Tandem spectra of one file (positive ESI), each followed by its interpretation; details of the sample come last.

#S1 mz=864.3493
[331.1533 999] <C19H23O5+>
[313.1426 146] <C19H21O4+>
[287.1273 263] <C17H19O4+>
[285.1114 110] <C17H17O4+>
[255.1012 178] <C16H15O3+>
[227.1063 189] <C15H15O2+>
[195.0803 130] <C14H11O+>
[189.0905 169] <C12H13O2+>
[163.0750 143] <C10H11O2+>
[151.0752 509] <C9H11O2+>
[137.0595 467] <C8H9O2+>
[119.0492 92] <C8H7O+>
[91.0547 95] <C7H7+>
[85.0289 206] <C4H5O2+>
Assignment: Likely formula C38H54O21 ([M+NH4]+, ion C38H58NO21+). Collision energy 27.5.

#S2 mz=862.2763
[273.0752 535] <C15H13O5+>
[206.0810 380] <C11H12NO3+>
[195.0289 317] <C9H7O5+>
[182.0810 315] <C9H12NO3+>
[171.0287 938] <C7H7O5+>
[153.0181 999] <C7H5O4+>
[152.0704 354] <C8H10NO2+>
[140.0705 331] <C7H10NO2+>
[127.0389 788] <C6H7O3+>
[109.0287 626] <C6H5O2+>
[99.0444 406] <C5H7O2+>
[97.0288 363] <C5H5O2+>
[85.0290 559] <C4H5O2+>
[81.0340 336] <C5H5O+>
Assignment: Ion formula probably C40H48NO20+. Collision energy 27.5.

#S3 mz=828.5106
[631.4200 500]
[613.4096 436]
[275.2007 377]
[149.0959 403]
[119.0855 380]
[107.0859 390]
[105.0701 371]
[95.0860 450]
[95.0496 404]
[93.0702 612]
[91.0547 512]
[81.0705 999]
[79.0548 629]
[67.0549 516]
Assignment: By mass alone: 149.0959 C10H13O+, 119.0855 C9H11+, 107.0859 C8H11+, 105.0701 C8H9+, 95.0860 C7H11+, 95.0496 C6H7O+, 93.0702 C7H9+, 91.0547 C7H7+, 81.0705 C6H9+, 79.0548 C6H7+, 67.0549 C5H7+. No confident formula. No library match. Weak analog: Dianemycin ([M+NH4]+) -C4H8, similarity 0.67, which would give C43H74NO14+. Collision energy 27.5.

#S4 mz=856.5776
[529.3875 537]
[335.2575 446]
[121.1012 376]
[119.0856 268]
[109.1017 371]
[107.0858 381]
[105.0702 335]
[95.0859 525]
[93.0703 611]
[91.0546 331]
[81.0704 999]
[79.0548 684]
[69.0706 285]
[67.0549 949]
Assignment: By mass alone: 121.1012 C9H13+, 119.0856 C9H11+, 109.1017 C8H13+, 107.0858 C8H11+, 105.0702 C8H9+, 95.0859 C7H11+, 93.0703 C7H9+, 91.0546 C7H7+, 81.0704 C6H9+, 79.0548 C6H7+, 67.0549 C5H7+. No confident formula. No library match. Collision energy 27.5.

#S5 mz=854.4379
[495.2943 920] <C27H43O8+>
[477.2838 372] <C27H41O7+>
[285.1691 653] <C15H25O5+>
[267.1584 371] <C15H23O4+>
[211.1326 689] <C12H19O3+>
[193.1220 663] <C12H17O2+>
[105.0701 348] <C8H9+>
[95.0494 403] <C6H7O+>
[91.0546 482] <C7H7+>
[85.0289 514] <C4H5O2+>
[83.0860 373] <C6H11+>
[81.0704 393] <C6H9+>
[81.0340 999] <C5H5O+>
[79.0547 337] <C6H7+>
Assignment: Ion formula probably C39H68NO19+. Collision energy 27.5.

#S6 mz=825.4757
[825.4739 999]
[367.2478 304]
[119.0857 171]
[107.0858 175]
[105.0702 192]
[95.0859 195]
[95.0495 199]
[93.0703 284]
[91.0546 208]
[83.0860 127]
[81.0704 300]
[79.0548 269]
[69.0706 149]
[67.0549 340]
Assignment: By mass alone: 119.0857 C9H11+, 107.0858 C8H11+, 105.0702 C8H9+, 95.0859 C7H11+, 95.0495 C6H7O+, 93.0703 C7H9+, 91.0546 C7H7+, 83.0860 C6H11+, 81.0704 C6H9+, 79.0548 C6H7+, 69.0706 C5H9+, 67.0549 C5H7+. No confident formula. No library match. Collision energy 27.5.

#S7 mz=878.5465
[519.4038 999] <C32H55O5+>
[313.2733 368] <C19H37O3+>
[281.1739 504] <C16H25O4+>
[171.1167 134] <C13H15+>
[147.1167 220] <C11H15+>
[119.0857 130] <C9H11+>
[105.0702 239] <C8H9+>
[95.0858 218] <C7H11+>
[93.0702 358] <C7H9+>
[91.0545 273] <C7H7+>
[81.0704 274] <C6H9+>
[79.0547 349] <C6H7+>
[71.0861 152] <C5H11+>
[67.0550 275] <C5H7+>
Assignment: Likely formula C44H76O16 ([M+NH4]+, ion C44H80NO16+). Collision energy 27.5.

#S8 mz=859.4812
[859.4800 999] <precursor>
[551.2816 69] <C27H44NaO10+>
[549.2709 44] <C29H41O10+>
[243.0849 48] <C9H16NaO6+>
[107.0863 27] <C8H11+>
[97.0289 55] <C5H5O2+>
[95.0861 50] <C7H11+>
[85.0290 54] <C4H5O2+>
[81.0704 129] <C6H9+>
[79.0549 64] <C6H7+>
[69.0707 56] <C5H9+>
[69.0341 22] <C4H5O+>
[67.0550 80] <C5H7+>
[61.0291 45] <C2H5O2+>
Assignment: Ion formula probably C45H72NaO14+. Collision energy 27.5.

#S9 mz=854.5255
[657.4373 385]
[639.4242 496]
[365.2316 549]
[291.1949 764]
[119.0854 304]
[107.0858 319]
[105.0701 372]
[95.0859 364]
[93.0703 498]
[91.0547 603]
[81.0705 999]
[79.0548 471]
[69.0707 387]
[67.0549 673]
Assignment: By mass alone: 119.0854 C9H11+, 107.0858 C8H11+, 105.0701 C8H9+, 95.0859 C7H11+, 93.0703 C7H9+, 91.0547 C7H7+, 81.0705 C6H9+, 79.0548 C6H7+, 67.0549 C5H7+. No confident formula. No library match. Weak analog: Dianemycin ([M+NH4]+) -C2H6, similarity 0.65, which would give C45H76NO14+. Collision energy 27.5.

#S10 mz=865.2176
[703.1644 69] <C36H31O15+>
[542.1161 39]
[541.1122 999] <C30H21O10+>
[415.0804 90] <C24H15O7+>
[389.1012 720] <C23H17O6+>
[270.0516 58]
[171.0286 273] <C7H7O5+>
[153.0181 387] <C7H5O4+>
[137.0597 28]
[121.0285 117] <C7H5O2+>
[85.0290 30]
[81.0341 28]
[68.9978 37]
[67.0184 82] <C4H3O+>
Assignment: Tentatively O=C1CC(c2ccc(O)c(-c3c(OC4OC(CO)C(O)C(O)C4O)cc(O)c4c(=O)cc(-c5ccc(O)cc5)oc34)c2)Oc2cc(OC3OC(CO)C(O)C(O)C3O)cc(O)c21 or a related isomer (C42H40O20, [M+H]+). Likely class: Flavonoids. Collision energy 27.5.
Possible structures for C42H40O20 [M+H]+ (probability): O=C1CC(c2ccc(O)c(-c3c(OC4OC(CO)C(O)C(O)C4O)cc(O)c4c(=O)cc(-c5ccc(O)cc5)oc34)c2)Oc2cc(OC3OC(CO)C(O)C(O)C3O)cc(O)c21, p=0.37; none of these, p=0.63

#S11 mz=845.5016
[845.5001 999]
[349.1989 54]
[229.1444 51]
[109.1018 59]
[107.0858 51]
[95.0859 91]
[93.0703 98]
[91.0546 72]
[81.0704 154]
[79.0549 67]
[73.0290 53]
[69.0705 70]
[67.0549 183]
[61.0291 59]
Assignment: By mass alone: 109.1018 C8H13+, 107.0858 C8H11+, 95.0859 C7H11+, 93.0703 C7H9+, 91.0546 C7H7+, 81.0704 C6H9+, 79.0549 C6H7+, 73.0290 C3H5O2+, 69.0705 C5H9+, 67.0549 C5H7+, 61.0291 C2H5O2+. No confident formula. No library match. Collision energy 27.5.

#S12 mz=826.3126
[341.1379 459] <C20H21O5+>
[285.0753 983] <C16H13O5+>
[273.0752 741] <C15H13O5+>
[195.0285 183] <C9H7O5+>
[183.0286 999] <C8H7O5+>
[171.0286 345] <C7H7O5+>
[165.0181 761] <C8H5O4+>
[153.0181 769] <C7H5O4+>
[147.0439 301] <C9H7O2+>
[127.0389 379] <C6H7O3+>
[109.0287 299] <C6H5O2+>
[99.0444 224] <C5H7O2+>
[85.0290 233] <C4H5O2+>
[69.0706 156] <C5H9+>
Assignment: Ion formula probably C38H52NO19+. Collision energy 27.5.

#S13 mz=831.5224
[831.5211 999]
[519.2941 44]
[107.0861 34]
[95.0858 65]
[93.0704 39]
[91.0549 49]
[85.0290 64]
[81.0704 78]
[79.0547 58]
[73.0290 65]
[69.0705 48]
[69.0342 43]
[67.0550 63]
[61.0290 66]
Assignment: By mass alone: 107.0861 C8H11+, 95.0858 C7H11+, 93.0704 C7H9+, 91.0549 C7H7+, 85.0290 C4H5O2+, 81.0704 C6H9+, 79.0547 C6H7+, 73.0290 C3H5O2+, 69.0705 C5H9+, 69.0342 C4H5O+, 61.0290 C2H5O2+. No confident formula. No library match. Collision energy 27.5.

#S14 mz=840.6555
[537.4141 404] <C32H57O6+>
[519.4039 330] <C32H55O5+>
[501.3922 422]
[251.2000 568] <C16H27O2+>
[121.1012 364] <C9H13+>
[109.1015 446] <C8H13+>
[107.0857 263] <C8H11+>
[95.0858 999] <C7H11+>
[93.0702 521] <C7H9+>
[83.0859 256] <C6H11+>
[81.0704 930] <C6H9+>
[79.0547 448] <C6H7+>
[69.0705 351] <C5H9+>
[67.0549 671] <C5H7+>
Assignment: Ion formula probably C48H90NO10+. Collision energy 27.5.

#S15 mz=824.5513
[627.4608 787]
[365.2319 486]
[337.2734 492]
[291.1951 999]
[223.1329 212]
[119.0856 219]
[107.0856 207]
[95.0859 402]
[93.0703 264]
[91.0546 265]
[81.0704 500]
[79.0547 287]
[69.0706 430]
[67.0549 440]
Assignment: By mass alone: 119.0856 C9H11+, 107.0856 C8H11+, 95.0859 C7H11+, 93.0703 C7H9+, 91.0546 C7H7+, 81.0704 C6H9+, 79.0547 C6H7+, 69.0706 C5H9+, 67.0549 C5H7+. No confident formula. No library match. Collision energy 27.5.

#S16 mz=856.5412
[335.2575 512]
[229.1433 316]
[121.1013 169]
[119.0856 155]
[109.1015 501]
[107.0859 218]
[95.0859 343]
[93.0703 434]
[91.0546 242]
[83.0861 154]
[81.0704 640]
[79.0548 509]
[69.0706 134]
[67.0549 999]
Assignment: By mass alone: 121.1013 C9H13+, 119.0856 C9H11+, 109.1015 C8H13+, 107.0859 C8H11+, 95.0859 C7H11+, 93.0703 C7H9+, 91.0546 C7H7+, 83.0861 C6H11+, 81.0704 C6H9+, 79.0548 C6H7+, 67.0549 C5H7+. No confident formula. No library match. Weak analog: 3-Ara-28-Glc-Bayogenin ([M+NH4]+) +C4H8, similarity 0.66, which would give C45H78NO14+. Collision energy 27.5.

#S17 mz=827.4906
[827.4899 999] <precursor>
[549.2669 74] <C27H42NaO10+>
[331.1865 57]
[97.0289 41] <C5H5O2+>
[95.0860 33] <C7H11+>
[93.0703 52] <C7H9+>
[91.0547 44] <C7H7+>
[85.0291 44] <C4H5O2+>
[81.0706 41] <C6H9+>
[79.0549 46] <C6H7+>
[73.0291 34] <C3H5O2+>
[69.0343 31] <C4H5O+>
[67.0549 65] <C5H7+>
[61.0293 52] <C2H5O2+>
Assignment: Likely formula C45H72O12 ([M+Na]+, ion C45H72NaO12+). Collision energy 27.5.

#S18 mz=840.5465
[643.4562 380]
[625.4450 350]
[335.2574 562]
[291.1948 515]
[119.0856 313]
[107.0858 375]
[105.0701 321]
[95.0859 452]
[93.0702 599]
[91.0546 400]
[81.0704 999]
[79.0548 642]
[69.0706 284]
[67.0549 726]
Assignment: By mass alone: 119.0856 C9H11+, 107.0858 C8H11+, 105.0701 C8H9+, 95.0859 C7H11+, 93.0702 C7H9+, 91.0546 C7H7+, 81.0704 C6H9+, 79.0548 C6H7+, 69.0706 C5H9+, 67.0549 C5H7+. No confident formula. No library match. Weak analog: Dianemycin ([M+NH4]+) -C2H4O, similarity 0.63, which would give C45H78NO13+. Collision energy 27.5.

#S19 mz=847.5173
[847.5162 999] <precursor>
[569.2941 81]
[519.2931 67] <C27H44NaO8+>
[243.0857 36] <C11H15O6+>
[97.0290 32] <C5H5O2+>
[95.0860 32] <C7H11+>
[93.0701 47] <C7H9+>
[91.0548 29] <C7H7+>
[85.0291 36] <C4H5O2+>
[81.0705 90] <C6H9+>
[79.0548 62] <C6H7+>
[73.0291 62] <C3H5O2+>
[67.0551 88] <C5H7+>
[61.0291 64] <C2H5O2+>
Assignment: Likely formula C45H76O13 ([M+Na]+, ion C45H76NaO13+). Collision energy 27.5.

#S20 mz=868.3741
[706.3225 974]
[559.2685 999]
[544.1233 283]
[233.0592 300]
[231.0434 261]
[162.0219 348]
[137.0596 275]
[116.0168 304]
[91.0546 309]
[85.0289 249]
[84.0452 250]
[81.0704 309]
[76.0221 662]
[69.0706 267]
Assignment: Mass differences fit C6H10O5 to 706.3225. By mass alone: 91.0546 C7H7+, 85.0289 C4H5O2+, 81.0704 C6H9+. No confident formula. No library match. Collision energy 27.5.

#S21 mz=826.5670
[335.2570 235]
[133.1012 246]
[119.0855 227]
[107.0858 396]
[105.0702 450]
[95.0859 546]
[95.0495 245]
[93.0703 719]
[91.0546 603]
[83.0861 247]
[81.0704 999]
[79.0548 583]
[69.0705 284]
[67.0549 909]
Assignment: By mass alone: 133.1012 C10H13+, 119.0855 C9H11+, 107.0858 C8H11+, 105.0702 C8H9+, 95.0859 C7H11+, 95.0495 C6H7O+, 93.0703 C7H9+, 91.0546 C7H7+, 83.0861 C6H11+, 81.0704 C6H9+, 79.0548 C6H7+, 69.0705 C5H9+, 67.0549 C5H7+. No confident formula. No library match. Collision energy 27.5.

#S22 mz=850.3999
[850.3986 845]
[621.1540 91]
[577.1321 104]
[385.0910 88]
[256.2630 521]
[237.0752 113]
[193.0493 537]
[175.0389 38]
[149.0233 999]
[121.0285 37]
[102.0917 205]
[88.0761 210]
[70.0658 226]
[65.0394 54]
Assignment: By mass alone: 102.0917 C5H12NO+, 88.0761 C4H10NO+, 70.0658 C4H8N+. No confident formula. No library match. Collision energy 27.5.

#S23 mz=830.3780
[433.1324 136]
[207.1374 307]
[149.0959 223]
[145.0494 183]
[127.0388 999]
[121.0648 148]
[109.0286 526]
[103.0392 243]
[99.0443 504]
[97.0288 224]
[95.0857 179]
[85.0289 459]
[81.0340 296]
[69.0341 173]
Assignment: By mass alone: 149.0959 C10H13O+, 127.0388 C6H7O3+, 121.0648 C8H9O+, 109.0286 C6H5O2+, 103.0392 C4H7O3+, 99.0443 C5H7O2+, 97.0288 C5H5O2+, 95.0857 C7H11+, 85.0289 C4H5O2+, 81.0340 C5H5O+, 69.0341 C4H5O+. No confident formula. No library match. Collision energy 27.5.

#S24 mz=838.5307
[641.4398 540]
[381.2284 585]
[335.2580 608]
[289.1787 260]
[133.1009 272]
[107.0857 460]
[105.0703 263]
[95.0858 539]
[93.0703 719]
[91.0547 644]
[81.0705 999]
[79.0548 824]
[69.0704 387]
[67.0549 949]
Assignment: By mass alone: 133.1009 C10H13+, 107.0857 C8H11+, 105.0703 C8H9+, 95.0858 C7H11+, 93.0703 C7H9+, 91.0547 C7H7+, 81.0705 C6H9+, 79.0548 C6H7+, 69.0704 C5H9+, 67.0549 C5H7+. No confident formula. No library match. Collision energy 27.5.

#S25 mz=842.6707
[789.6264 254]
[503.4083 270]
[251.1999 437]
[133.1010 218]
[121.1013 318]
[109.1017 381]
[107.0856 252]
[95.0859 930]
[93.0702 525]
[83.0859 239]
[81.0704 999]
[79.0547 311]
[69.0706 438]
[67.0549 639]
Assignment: By mass alone: 133.1010 C10H13+, 121.1013 C9H13+, 109.1017 C8H13+, 107.0856 C8H11+, 95.0859 C7H11+, 93.0702 C7H9+, 83.0859 C6H11+, 81.0704 C6H9+, 79.0547 C6H7+, 69.0706 C5H9+, 67.0549 C5H7+. No confident formula. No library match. Collision energy 27.5.

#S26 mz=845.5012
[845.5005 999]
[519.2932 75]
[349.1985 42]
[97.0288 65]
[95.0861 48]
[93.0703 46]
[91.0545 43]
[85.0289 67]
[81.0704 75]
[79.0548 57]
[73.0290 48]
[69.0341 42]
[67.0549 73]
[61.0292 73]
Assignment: By mass alone: 97.0288 C5H5O2+, 95.0861 C7H11+, 93.0703 C7H9+, 91.0545 C7H7+, 85.0289 C4H5O2+, 81.0704 C6H9+, 79.0548 C6H7+, 73.0290 C3H5O2+, 69.0341 C4H5O+, 67.0549 C5H7+. No confident formula. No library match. Collision energy 27.5.

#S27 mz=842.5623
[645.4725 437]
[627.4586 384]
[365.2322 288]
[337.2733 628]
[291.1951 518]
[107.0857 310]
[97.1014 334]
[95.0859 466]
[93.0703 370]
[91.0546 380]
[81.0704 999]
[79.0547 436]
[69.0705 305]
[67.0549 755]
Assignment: By mass alone: 107.0857 C8H11+, 97.1014 C7H13+, 95.0859 C7H11+, 93.0703 C7H9+, 91.0546 C7H7+, 81.0704 C6H9+, 79.0547 C6H7+, 69.0705 C5H9+, 67.0549 C5H7+. No confident formula. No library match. Collision energy 27.5.

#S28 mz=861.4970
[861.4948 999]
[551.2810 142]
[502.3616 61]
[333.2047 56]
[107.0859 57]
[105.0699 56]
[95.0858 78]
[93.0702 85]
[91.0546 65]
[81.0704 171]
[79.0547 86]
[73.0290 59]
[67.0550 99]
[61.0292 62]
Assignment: By mass alone: 107.0859 C8H11+, 105.0699 C8H9+, 95.0858 C7H11+, 93.0702 C7H9+, 91.0546 C7H7+, 81.0704 C6H9+, 79.0547 C6H7+, 73.0290 C3H5O2+. No confident formula. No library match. Collision energy 27.5.

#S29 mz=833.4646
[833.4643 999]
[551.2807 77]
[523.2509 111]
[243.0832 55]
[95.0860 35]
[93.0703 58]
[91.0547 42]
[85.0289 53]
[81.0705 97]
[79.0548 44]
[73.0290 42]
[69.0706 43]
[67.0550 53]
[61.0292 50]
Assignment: By mass alone: 95.0860 C7H11+, 93.0703 C7H9+, 91.0547 C7H7+, 85.0289 C4H5O2+, 81.0705 C6H9+, 79.0548 C6H7+, 73.0290 C3H5O2+, 69.0706 C5H9+. No confident formula. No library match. Collision energy 27.5.

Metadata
Organism listed for the study: Cycas revoluta
Acquired on: Q Exactive
Data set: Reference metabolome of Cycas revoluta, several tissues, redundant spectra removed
